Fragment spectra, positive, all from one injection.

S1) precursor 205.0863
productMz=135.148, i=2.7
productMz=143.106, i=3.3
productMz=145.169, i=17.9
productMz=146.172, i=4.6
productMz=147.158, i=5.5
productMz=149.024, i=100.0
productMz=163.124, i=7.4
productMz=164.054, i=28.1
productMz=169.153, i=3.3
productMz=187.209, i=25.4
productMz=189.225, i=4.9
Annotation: Losses from the precursor: C4H8 to 149.024. Best ion formula, uncertain: C12H13O3+. Confidence 0.79. RT 29.7 min.

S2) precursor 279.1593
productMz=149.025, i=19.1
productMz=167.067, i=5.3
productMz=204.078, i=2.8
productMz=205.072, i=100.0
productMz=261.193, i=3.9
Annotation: Composition C16H23O4+; not identified further. This scan alone may not settle the call. Some main peaks are unassigned, so the spectrum may be mixed. RT 30.0 min.

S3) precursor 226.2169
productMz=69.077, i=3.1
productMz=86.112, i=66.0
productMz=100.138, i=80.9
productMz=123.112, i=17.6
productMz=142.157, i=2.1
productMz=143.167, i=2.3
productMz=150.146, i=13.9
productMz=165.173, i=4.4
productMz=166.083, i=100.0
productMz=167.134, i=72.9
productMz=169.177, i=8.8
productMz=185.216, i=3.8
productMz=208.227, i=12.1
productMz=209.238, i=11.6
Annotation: Best ion formula, uncertain: C14H28NO+. This scan alone may not settle the call. RT 30.5 min.

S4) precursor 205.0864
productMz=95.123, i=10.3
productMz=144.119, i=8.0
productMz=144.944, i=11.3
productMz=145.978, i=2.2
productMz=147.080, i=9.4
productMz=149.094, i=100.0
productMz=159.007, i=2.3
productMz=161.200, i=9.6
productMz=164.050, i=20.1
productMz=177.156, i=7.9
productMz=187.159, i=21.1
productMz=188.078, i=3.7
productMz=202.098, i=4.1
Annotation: Best ion formula, uncertain: C12H13O3+. This scan alone may not settle the call. Some main peaks are unassigned, so the spectrum may be mixed. RT 30.6 min.

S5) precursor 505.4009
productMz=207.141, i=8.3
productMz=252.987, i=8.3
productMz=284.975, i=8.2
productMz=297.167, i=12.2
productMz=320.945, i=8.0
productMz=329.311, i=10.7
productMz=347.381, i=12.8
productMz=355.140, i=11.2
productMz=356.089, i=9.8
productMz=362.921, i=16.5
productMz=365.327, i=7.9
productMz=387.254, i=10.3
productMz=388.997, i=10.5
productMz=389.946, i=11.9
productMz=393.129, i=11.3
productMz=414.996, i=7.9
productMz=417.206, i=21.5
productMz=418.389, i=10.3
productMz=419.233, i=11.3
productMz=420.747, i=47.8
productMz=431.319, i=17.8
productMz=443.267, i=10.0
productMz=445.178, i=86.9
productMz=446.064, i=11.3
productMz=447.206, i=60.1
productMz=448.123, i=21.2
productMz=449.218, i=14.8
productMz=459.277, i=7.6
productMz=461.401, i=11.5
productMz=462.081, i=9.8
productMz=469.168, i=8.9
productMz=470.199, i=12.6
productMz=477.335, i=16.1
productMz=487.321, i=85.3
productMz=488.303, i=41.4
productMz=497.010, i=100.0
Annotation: Best ion formula, uncertain: C30H53N2O4+. This scan alone may not settle the call. RT 30.9 min.

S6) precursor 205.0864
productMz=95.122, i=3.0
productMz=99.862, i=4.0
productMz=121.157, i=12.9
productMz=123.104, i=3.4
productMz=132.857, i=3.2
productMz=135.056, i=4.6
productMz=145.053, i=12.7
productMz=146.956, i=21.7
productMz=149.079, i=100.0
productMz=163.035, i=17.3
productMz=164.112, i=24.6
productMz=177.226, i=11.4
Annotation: Best ion formula, uncertain: C12H13O3+. This scan alone may not settle the call. Some main peaks are unassigned, so the spectrum may be mixed. RT 31.2 min.

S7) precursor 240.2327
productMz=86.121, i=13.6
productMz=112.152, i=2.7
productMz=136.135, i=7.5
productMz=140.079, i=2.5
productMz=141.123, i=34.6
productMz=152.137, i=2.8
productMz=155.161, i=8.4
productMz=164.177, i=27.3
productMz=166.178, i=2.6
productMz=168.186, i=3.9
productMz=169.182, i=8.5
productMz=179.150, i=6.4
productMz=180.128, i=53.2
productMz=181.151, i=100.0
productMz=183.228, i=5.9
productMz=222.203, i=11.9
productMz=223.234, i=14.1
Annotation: Best ion formula, uncertain: C15H30NO+. This scan alone may not settle the call. RT 31.4 min.

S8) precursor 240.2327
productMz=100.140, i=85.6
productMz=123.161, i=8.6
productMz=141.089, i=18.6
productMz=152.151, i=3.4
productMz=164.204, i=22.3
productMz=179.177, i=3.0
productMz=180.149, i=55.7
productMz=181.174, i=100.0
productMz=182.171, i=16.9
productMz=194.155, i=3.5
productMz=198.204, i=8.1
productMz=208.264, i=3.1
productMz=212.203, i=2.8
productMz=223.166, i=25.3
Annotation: Best ion formula, uncertain: C15H30NO+. This scan alone may not settle the call. RT 31.8 min.

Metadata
Organism or sample type: Homo sapiens
Acquired on: LTQ Velos ETD
Clinical group: reference population (no known metabolic disease)
Method: lipidomics LC-MS/MS positive mode
Material: cerebrospinal fluid
Data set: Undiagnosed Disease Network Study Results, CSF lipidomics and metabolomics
